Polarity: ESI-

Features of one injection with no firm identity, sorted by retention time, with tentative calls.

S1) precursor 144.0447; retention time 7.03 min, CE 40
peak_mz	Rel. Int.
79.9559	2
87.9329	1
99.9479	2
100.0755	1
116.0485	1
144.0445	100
Best ion formula, uncertain: C9H6NO-. This scan alone may not settle the call.

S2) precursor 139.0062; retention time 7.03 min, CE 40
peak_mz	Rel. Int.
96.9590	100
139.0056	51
C3H7O4S-; most likely C3H8O4S as [M-H]-. No structure assigned.
Peak formulas, by exact mass: 139.0056 precursor; 96.9590 HO4S- loss of C3H6
Possible structures for C3H8O4S [M-H]- (probability): 12% propan-2-yl hydrogen sulfate, CC(C)OS(=O)(=O)O; 12% propyl hydrogen sulfate, CCCOS(=O)(=O)O; 5% 2-hydroxypropane-1-sulfonic acid, CC(O)CS(=O)(=O)O; 71% other

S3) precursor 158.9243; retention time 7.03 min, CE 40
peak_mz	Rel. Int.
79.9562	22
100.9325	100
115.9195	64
Likely inorganic or metal-containing ion. The spectrum may be mixed.

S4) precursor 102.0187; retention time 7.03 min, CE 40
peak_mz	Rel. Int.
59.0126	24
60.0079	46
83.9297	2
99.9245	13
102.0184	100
Best ion formula, uncertain: C3H4NO3-.
Peak formulas, by exact mass: 102.0184 precursor; 60.0079 CH2NO2- loss of C2H2O; 59.0126 C2H3O2- loss of HNCO

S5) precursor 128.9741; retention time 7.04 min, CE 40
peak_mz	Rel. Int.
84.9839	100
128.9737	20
Losses from the precursor: CO2 to 84.9839. The spectrum may be mixed.

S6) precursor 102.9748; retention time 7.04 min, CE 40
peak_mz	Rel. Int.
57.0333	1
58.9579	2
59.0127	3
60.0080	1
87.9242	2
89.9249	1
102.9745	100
Unknown. The spectrum may be mixed.

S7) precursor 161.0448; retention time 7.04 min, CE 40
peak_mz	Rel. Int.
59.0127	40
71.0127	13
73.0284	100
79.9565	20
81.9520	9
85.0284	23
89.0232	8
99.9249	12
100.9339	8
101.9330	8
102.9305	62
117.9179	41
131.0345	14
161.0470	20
Best ion formula, uncertain: C6H9O5-.
Peak formulas, by exact mass: 131.0345 C5H7O4- loss of CH2O; 89.0232 C3H5O3- loss of C3H4O2; 85.0284 C4H5O2- loss of C2H4O3; 73.0284 C3H5O2- loss of C3H4O3; 71.0127 C3H3O2- loss of C3H6O3; 59.0127 C2H3O2-

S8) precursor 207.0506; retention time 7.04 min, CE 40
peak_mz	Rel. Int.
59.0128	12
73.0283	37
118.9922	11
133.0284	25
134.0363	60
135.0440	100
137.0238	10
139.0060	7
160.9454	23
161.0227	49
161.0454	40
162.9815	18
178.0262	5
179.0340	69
Best ion formula, uncertain: C7H11O7-. Another ion of the same compound would help confirm this. The spectrum may be mixed.

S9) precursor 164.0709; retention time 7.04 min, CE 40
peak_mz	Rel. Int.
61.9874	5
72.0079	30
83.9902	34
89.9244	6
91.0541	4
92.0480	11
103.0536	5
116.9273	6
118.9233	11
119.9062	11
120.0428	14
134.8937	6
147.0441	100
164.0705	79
Likely Phenylalanine, NC(Cc1ccccc1)C(=O)O (C9H11NO2, [M-H]-). Class: Carboxylic acids and derivatives. This scan alone may not settle the call.
Peak formulas, by exact mass: 164.0705 precursor; 147.0441 C9H7O2- loss of NH3; 103.0536 C8H7- loss of CH3NO2; 91.0541 C7H7- loss of C2H3NO2; 72.0079 C2H2NO2- loss of C7H8
Possible structures for C9H11NO2 [M-H]- (probability): 86% Phenylalanine, NC(Cc1ccccc1)C(=O)O; 14% other

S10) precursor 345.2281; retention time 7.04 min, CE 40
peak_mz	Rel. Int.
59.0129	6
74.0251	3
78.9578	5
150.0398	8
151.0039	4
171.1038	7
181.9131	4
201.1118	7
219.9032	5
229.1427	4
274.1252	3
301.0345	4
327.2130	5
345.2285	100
Best ion formula, uncertain: C18H33O6-. This scan alone may not settle the call.

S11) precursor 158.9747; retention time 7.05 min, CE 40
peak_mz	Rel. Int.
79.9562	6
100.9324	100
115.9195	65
Likely inorganic or metal-containing ion.

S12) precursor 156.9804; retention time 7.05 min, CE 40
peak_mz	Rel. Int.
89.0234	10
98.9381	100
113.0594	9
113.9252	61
Likely inorganic or metal-containing ion.

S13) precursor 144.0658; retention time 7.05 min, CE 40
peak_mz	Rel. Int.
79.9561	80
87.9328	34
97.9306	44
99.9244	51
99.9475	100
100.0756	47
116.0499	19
Best ion formula, uncertain: C6H10NO3-. The spectrum may be mixed.

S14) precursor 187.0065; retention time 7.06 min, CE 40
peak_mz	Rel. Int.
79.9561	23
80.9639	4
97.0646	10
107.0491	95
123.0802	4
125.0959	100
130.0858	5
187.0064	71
C7H7O4S-; most likely C7H8O4S as [M-H]-. No structure assigned. Class: Organic sulfuric acids and derivatives. The spectrum may be mixed.
Peak formulas, by exact mass: 187.0064 precursor; 107.0491 C7H7O- loss of SO3; 80.9639 HO3S-
Possible structures for C7H8O4S [M-H]- (probability): 10% o-cresol sulfate, Cc1ccccc1OS(=O)(=O)O; 9% p-Cresol sulfate, Cc1ccc(OS(=O)(=O)O)cc1; 4% (3-methylphenyl) hydrogen sulfate, Cc1cccc(OS(=O)(=O)O)c1; 77% other

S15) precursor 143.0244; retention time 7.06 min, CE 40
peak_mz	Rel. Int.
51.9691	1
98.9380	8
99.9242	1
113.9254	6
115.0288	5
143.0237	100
Likely inorganic or metal-containing ion.

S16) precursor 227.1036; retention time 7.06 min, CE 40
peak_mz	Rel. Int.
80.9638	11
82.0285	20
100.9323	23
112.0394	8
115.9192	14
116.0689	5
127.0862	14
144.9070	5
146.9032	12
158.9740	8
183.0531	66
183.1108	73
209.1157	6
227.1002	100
Best ion formula, uncertain: C10H15N2O4-. The call may need more than this one scan.
Peak formulas, by exact mass: 227.1002 precursor; 183.1108 C9H15N2O2- loss of CO2; 127.0862 C6H11N2O-; 112.0394 C5H6NO2-; 82.0285 C4H4NO-
Possible structures for C10H16N2O4 [M-H]- (probability): 54% Pyroglutamylvaline, CC(C)C(NC(=O)C1CCC(=O)N1)C(=O)O; 3% 2-[(5-oxopyrrolidine-2-carbonyl)amino]pentanoic acid, CCCC(NC(=O)C1CCC(=O)N1)C(=O)O; 43% other

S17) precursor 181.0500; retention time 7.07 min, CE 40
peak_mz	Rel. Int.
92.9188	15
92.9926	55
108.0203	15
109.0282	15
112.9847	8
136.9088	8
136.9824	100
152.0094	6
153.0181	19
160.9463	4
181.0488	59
Composition C9H9O4-; not identified further. Some main peaks are unassigned, so the spectrum may be mixed. The spectrum may be mixed.

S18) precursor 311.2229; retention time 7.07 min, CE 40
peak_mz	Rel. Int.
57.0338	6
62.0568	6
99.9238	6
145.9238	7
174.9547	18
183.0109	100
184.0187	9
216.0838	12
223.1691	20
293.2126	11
Composition C18H31O4-; not identified further. This scan alone may not settle the call.

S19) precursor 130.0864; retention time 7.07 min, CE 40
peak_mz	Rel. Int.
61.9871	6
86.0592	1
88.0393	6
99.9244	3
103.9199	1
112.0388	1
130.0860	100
Composition C6H12NO2-; not identified further.

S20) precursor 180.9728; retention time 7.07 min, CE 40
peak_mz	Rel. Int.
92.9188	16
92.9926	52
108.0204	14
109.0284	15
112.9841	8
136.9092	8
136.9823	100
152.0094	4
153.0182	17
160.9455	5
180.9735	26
Likely inorganic or metal-containing ion.

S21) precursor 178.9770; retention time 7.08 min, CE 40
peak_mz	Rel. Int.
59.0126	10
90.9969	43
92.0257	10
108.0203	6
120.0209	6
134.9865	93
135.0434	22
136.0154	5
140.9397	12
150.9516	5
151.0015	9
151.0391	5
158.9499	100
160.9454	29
Likely inorganic or metal-containing ion. The spectrum may be mixed.

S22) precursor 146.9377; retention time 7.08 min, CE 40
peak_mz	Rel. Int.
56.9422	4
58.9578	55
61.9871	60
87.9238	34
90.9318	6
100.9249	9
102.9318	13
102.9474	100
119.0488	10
Likely inorganic or metal-containing ion.

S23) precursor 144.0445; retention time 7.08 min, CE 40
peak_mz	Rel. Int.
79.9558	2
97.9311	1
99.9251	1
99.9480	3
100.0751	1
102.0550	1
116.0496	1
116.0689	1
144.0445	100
Best ion formula, uncertain: C9H6NO-. This scan alone may not settle the call.

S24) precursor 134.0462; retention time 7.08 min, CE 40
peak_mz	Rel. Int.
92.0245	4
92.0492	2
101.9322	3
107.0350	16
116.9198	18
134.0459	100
Composition C5H4N5-; not identified further.

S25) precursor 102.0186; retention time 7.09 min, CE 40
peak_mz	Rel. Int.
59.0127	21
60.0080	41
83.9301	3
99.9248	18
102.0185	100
Best ion formula, uncertain: C3H4NO3-.
Peak formulas, by exact mass: 102.0185 precursor; 60.0080 CH2NO2- loss of C2H2O; 59.0127 C2H3O2- loss of HNCO

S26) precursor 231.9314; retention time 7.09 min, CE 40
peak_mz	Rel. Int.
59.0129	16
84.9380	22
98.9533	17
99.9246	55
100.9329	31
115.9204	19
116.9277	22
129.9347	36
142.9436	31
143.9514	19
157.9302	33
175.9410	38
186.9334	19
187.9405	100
Likely inorganic or metal-containing ion.

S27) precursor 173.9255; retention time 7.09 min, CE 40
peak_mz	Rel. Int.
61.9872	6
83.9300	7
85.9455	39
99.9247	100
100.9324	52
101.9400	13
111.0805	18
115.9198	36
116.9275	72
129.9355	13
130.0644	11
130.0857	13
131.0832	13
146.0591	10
Likely inorganic or metal-containing ion.

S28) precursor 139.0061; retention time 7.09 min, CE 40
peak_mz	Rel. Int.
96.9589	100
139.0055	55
C3H7O4S-; most likely C3H8O4S as [M-H]-. No structure assigned.
Peak formulas, by exact mass: 139.0055 precursor; 96.9589 HO4S- loss of C3H6
Possible structures for C3H8O4S [M-H]- (probability): 14% propyl hydrogen sulfate, CCCOS(=O)(=O)O; 6% propan-2-yl hydrogen sulfate, CC(C)OS(=O)(=O)O; 80% other

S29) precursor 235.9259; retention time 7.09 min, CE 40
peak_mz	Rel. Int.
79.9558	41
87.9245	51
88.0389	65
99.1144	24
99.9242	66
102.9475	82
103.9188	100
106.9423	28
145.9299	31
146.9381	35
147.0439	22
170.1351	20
Likely inorganic or metal-containing ion.
